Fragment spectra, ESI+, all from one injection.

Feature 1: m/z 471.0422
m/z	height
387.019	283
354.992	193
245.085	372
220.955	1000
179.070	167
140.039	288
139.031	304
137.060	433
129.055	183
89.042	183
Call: Fragments with one fitting formula: 129.055 C6H9O3+. tR 7.0 min.

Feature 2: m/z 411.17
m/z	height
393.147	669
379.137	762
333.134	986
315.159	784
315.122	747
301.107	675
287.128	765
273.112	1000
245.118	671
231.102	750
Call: Reads as calcium adduct ion (CaC16H34NO6Cl+). tR 6.6 min.

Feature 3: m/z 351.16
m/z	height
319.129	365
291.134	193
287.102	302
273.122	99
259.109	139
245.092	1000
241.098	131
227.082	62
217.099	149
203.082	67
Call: Reads as metal adduct ion. tR 6.0 min.

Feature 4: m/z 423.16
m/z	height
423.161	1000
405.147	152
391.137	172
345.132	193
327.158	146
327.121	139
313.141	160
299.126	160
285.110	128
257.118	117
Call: Reads as calcium adduct ion (CaC16H33NO7S+). tR 6.5 min.

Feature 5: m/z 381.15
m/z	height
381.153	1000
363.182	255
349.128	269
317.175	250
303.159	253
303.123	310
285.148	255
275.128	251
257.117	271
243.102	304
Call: Reads as calcium adduct ion (CaC14H31NO6S+). tR 6.6 min.

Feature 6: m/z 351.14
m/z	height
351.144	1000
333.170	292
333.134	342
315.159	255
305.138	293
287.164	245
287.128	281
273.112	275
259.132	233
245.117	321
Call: Reads as calcium adduct ion (CaC18H28O2Cl+). tR 5.9 min.

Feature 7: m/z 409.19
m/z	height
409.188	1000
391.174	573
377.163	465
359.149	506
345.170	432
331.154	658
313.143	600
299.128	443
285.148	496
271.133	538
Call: Reads as calcium adduct ion (CaC17H36NO5Cl+). tR 6.9 min.

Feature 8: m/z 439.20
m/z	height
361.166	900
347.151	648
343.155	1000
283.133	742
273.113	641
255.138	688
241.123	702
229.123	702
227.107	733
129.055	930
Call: Reads as calcium adduct ion (CaC18H38NO6Cl+). tR 6.8 min.

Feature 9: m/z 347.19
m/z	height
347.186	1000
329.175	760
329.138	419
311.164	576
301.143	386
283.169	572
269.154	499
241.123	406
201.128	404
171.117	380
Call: Reads as calcium adduct ion (CaC16H34NO2Cl+). tR 6.7 min.

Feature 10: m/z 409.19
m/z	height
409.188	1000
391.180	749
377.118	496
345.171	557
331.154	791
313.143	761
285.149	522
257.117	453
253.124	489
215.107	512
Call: Reads as calcium adduct ion (CaC17H36NO5Cl+). tR 6.3 min.

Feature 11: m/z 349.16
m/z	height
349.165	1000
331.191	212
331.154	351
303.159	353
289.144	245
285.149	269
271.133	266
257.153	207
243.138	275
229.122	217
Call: Reads as calcium adduct ion (CaC14H31NO4S+). tR 7.1 min.

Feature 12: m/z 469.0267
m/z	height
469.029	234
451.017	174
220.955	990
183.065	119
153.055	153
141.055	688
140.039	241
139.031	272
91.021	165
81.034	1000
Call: Fragments with one fitting formula: 153.055 C8H9O3+, 141.055 C7H9O3+, 81.034 C5H5O+. tR 6.5 min.

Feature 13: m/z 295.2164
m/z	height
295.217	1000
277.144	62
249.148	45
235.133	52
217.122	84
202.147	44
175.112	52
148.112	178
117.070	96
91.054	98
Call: Possibly a dimer of the ion at 148.112. Fragments with one fitting formula: 148.112 C10H14N+, 117.070 C9H9+, 91.054 C7H7+. tR 6.7 min.

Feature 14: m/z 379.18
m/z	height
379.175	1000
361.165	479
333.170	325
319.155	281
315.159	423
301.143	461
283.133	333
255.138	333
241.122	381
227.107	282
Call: Reads as calcium adduct ion (CaC16H34NO4Cl+). tR 6.6 min.

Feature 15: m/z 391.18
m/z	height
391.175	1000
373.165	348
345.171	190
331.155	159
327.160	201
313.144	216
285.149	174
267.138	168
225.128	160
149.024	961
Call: Unknown. tR 6.7 min.

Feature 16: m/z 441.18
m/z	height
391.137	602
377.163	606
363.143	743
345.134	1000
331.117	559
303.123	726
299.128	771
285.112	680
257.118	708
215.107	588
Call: Reads as calcium adduct ion (CaC17H36NO7Cl+). tR 6.0 min.

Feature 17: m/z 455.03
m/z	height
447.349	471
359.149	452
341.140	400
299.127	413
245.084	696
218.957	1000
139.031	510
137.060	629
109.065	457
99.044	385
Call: Fragments with one fitting formula: 109.065 C7H9O+, 99.044 C5H7O2+. tR 5.9 min.

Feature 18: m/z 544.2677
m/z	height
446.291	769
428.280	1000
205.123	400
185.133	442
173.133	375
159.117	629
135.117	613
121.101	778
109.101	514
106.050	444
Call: Fragments with one fitting formula: 173.133 C13H17+, 159.117 C12H15+, 135.117 C10H15+, 121.101 C9H13+, 109.101 C8H13+, 106.050 C3H8NO3+. tR 7.1 min.

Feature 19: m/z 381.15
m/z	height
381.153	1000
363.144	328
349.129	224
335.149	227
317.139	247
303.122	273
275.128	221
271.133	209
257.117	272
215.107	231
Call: Reads as calcium adduct ion (CaC14H31NO6S+). tR 6.0 min.

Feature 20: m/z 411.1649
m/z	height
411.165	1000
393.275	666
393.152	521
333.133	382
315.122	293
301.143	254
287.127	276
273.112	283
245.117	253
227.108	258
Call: Not annotated. tR 6.3 min.

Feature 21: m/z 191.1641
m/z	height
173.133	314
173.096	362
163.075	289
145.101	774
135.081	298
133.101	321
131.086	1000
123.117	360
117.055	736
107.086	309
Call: No annotation. tR 6.9 min.

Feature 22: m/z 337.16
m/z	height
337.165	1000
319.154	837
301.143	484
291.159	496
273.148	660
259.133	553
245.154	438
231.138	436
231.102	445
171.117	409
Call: Reads as calcium adduct ion (CaC13H31NO4S+). tR 6.2 min.

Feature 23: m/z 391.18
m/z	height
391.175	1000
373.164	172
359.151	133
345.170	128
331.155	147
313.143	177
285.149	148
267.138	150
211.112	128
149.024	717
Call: No annotation. tR 7.1 min.

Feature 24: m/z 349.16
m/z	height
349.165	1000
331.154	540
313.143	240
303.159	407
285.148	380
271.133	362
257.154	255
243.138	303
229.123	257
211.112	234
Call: Unknown. tR 6.4 min.

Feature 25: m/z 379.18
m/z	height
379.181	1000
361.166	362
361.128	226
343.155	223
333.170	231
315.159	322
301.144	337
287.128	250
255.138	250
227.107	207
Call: Reads as calcium adduct ion (CaC16H34NO4Cl+). tR 6.1 min.

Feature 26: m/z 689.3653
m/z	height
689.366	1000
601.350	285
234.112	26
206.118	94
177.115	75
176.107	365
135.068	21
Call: No confident match or formula. tR 6.4 min.

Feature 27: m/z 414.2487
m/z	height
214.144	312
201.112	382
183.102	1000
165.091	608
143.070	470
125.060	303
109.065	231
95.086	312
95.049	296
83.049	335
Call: Fragments with one fitting formula: 143.070 C7H11O3+, 125.060 C7H9O2+, 109.065 C7H9O+, 95.086 C7H11+, 95.049 C6H7O+, 83.049 C5H7O+. tR 6.9 min.

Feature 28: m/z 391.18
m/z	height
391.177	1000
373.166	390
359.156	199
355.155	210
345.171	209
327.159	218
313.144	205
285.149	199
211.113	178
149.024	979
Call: No annotation. tR 6.2 min.

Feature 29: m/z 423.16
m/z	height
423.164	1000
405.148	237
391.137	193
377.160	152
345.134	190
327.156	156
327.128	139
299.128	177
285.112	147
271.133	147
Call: Reads as calcium adduct ion (CaC16H33NO7S+). tR 6.1 min.

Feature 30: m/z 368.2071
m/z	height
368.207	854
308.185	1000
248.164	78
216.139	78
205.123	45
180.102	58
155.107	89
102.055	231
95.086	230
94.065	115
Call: Fragments with one fitting formula: 155.107 C9H15O2+, 102.055 C4H8NO2+, 95.086 C7H11+, 94.065 C6H8N+. tR 5.8 min.

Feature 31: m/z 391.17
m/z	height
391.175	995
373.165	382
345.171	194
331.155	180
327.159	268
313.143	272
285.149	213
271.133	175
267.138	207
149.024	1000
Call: No confident match or formula. tR 6.5 min.

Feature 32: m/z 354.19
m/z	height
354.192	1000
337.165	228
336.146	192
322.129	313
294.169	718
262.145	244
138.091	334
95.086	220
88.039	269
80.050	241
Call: Fragments with one fitting formula: 138.091 C8H12NO+, 95.086 C7H11+, 88.039 C3H6NO2+, 80.050 C5H6N+. tR 5.8 min.

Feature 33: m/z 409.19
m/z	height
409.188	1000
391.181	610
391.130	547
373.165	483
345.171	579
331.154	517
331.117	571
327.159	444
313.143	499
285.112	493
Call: Reads as calcium adduct ion (CaC17H36NO5Cl+). tR 5.9 min.

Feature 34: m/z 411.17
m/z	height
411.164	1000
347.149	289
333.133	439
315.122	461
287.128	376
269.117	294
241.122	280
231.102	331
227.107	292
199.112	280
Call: Reads as calcium adduct ion (CaC16H34NO6Cl+). tR 6.1 min.

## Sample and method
Source given for the study: environmental samples
MS platform: Q Exactive
Preparation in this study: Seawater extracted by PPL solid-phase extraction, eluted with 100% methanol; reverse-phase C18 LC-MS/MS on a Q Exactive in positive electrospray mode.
Sample metadata: method: C18 reverse phase, positive ESI, Q Exactive; material: seawater dissolved organic matter; latitude and longitude as deposited: 34.85 N, 121.45 W; extract: PPL solid-phase extraction, methanol elution
Study: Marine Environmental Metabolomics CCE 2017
